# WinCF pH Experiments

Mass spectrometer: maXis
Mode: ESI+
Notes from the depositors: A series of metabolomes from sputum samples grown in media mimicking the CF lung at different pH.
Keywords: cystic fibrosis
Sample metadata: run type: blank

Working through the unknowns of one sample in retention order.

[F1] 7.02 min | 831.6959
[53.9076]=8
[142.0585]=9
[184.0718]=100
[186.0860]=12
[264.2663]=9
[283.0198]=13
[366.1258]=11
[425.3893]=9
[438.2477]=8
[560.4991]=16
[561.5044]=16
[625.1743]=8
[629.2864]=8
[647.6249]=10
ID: Likely the lipid SM 42:0;O4 (C47H97N2O8P, [M+H-H2O]+). Confidence 0.75.

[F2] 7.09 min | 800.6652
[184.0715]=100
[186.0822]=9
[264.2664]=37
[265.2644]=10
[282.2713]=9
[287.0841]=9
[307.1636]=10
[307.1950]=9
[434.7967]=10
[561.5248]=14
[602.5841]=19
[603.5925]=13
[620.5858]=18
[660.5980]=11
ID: C45H91N3O6P+; most likely C45H87N2O6P as [M+NH4]+. No structure assigned. Confidence 0.75.
Fragment ions: 265.2644: C17H33N2+

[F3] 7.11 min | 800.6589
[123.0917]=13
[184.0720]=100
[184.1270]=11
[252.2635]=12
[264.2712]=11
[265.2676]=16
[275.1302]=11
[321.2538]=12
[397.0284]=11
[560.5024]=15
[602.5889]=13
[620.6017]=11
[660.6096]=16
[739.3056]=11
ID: Tentatively the lipid SM 40:3;O2 (C45H87N2O6P, [M+NH4]+). This scan alone may not settle the call. Confidence 0.70.
Fragment ions: 123.0917: C7H11N2+; 602.5889: C40H76NO2+

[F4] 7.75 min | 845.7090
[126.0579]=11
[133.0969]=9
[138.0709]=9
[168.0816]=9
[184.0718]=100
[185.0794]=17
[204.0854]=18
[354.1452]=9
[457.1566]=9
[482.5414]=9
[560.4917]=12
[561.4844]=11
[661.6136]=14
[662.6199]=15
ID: Tentatively the lipid PC O-40:2 (C48H94NO7P, [M+NH4]+). Confidence 0.67.
Fragment ions: 133.0969: C5H13N2O2+; 168.0816: C12H10N+; 185.0794: C9H13O4+; 661.6136: C43H81O4+

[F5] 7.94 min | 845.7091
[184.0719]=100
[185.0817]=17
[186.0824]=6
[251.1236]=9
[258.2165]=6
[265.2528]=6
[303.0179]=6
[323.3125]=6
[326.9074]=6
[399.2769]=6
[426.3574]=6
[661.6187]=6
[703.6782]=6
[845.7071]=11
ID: Likely the lipid PC O-40:2 (C48H94NO7P, [M+NH4]+). Confidence 0.75.
Fragment ions: 185.0817: C9H13O4+; 265.2528: C18H33O+; 426.3574: C25H48NO4+; 845.7071: C48H98N2O7P+ precursor

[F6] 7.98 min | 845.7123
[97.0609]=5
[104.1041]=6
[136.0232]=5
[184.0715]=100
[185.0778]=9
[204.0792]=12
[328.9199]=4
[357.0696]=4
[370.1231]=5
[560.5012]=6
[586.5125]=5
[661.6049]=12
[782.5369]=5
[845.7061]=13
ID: Tentative composition C48H98N2O7P+.

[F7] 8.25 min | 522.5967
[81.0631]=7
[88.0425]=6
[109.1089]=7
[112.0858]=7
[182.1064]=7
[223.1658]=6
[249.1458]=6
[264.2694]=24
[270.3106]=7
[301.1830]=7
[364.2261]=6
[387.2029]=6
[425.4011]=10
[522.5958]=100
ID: Tentative composition C36H76N+.

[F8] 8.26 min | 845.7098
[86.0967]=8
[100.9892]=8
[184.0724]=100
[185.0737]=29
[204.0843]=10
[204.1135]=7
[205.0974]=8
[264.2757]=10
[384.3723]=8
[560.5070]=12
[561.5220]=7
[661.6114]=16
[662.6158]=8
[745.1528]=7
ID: Likely the lipid PC O-40:2 (C48H94NO7P, [M+NH4]+). Confidence 0.75.
Fragment ions: 86.0967: C5H12N+

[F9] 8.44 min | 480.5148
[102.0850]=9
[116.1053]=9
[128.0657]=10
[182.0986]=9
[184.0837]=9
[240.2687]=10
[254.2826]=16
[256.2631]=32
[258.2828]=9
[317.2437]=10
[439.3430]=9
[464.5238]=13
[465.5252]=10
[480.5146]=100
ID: Tentative composition C32H66NO+.

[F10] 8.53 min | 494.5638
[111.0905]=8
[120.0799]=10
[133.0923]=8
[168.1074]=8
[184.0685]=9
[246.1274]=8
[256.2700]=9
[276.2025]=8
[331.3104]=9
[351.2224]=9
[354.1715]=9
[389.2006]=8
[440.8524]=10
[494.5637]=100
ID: Tentative composition C34H72N+. This scan alone may not settle the call.

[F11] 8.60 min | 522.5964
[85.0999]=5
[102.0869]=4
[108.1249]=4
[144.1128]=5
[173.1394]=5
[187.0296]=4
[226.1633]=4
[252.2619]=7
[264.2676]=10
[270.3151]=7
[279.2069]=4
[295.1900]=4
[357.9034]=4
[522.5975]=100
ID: Tentative composition C36H76N+.

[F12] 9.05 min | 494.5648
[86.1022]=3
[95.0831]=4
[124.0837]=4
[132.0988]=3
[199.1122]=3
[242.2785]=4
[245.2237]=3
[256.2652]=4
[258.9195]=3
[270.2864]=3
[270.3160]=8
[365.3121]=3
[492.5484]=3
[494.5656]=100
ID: Tentative composition C34H72N+.

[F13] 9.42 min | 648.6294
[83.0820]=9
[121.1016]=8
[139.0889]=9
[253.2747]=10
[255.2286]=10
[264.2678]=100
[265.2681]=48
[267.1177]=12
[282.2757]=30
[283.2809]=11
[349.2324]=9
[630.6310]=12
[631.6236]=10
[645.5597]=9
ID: Likely the lipid Cer 42:2;O2 (C42H81NO3, [M+H]+).

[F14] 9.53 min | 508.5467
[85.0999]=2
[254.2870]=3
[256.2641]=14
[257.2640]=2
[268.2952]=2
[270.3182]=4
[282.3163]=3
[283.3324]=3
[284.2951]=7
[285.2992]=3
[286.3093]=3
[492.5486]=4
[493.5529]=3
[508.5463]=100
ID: Tentative composition C34H70NO+.

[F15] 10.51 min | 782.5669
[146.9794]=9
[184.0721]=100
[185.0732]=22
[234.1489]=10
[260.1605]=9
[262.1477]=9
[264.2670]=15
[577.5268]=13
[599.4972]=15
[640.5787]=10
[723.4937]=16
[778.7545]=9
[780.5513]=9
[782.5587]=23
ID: Tentative composition C42H82NNaO8P+. Class: Glycerophospholipids. Confidence 0.69.
Fragment ions: 234.1489: C14H20NO2+; 260.1605: C14H23NNaO2+; 723.4937: C39H73NaO8P+

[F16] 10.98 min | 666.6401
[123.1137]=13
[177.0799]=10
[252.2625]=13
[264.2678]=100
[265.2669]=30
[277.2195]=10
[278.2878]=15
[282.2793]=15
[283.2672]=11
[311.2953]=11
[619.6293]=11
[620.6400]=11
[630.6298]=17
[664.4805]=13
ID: Likely the lipid Cer 42:1;O3 (C42H83NO4, [M+H]+).

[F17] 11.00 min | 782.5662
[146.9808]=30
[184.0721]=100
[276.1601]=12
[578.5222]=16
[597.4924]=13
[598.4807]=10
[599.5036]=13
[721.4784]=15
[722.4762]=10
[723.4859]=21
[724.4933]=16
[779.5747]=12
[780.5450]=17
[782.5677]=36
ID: Tentative composition C42H82NNaO8P+. Confidence 0.80.
Fragment ions: 146.9808: C2H5NaO4P+; 276.1601: C16H22NO3+; 782.5677: C42H82NNaO8P+ precursor

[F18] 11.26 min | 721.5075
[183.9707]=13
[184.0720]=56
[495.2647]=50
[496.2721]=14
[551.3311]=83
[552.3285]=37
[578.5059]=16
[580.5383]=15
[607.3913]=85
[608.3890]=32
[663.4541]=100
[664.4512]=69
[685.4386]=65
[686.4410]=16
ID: Tentative composition C44H70N2O4P+. Another ion of the same compound would help confirm this. Confidence 0.78.
Fragment ions: 495.2647: C30H40O4P+; 496.2721: C30H41O4P+•; 551.3311: C34H48O4P+; 607.3913: C38H56O4P+; 608.3890: C37H55NO4P+; 663.4541: C42H64O4P+

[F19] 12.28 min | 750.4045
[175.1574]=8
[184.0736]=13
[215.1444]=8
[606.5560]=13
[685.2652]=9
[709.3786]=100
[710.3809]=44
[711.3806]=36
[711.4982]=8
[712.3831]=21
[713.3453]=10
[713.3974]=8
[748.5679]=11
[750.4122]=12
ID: Ranked ion formulas (unconfirmed): C32H65NO16P+, score 0.09.

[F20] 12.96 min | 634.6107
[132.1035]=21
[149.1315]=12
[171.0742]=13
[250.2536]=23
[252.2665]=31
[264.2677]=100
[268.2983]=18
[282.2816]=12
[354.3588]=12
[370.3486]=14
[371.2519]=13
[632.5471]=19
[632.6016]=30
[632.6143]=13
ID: Tentative composition C41H80NO3+.

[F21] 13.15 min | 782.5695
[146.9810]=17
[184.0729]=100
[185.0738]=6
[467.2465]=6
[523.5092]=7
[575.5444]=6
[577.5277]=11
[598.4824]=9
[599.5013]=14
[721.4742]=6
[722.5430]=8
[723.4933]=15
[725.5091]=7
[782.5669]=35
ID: Likely the lipid PC 36:4 (C44H80NO8P, [M+H]+). Confidence 0.75.
Fragment ions: 523.5092: C34H67O3+; 577.5277: C34H74O4P+; 599.5013: C39H67O4+; 722.5430: C42H77NO6P+; 723.4933: C41H72O8P+; 725.5091: C41H74O8P+; 782.5669: C44H81NO8P+ precursor
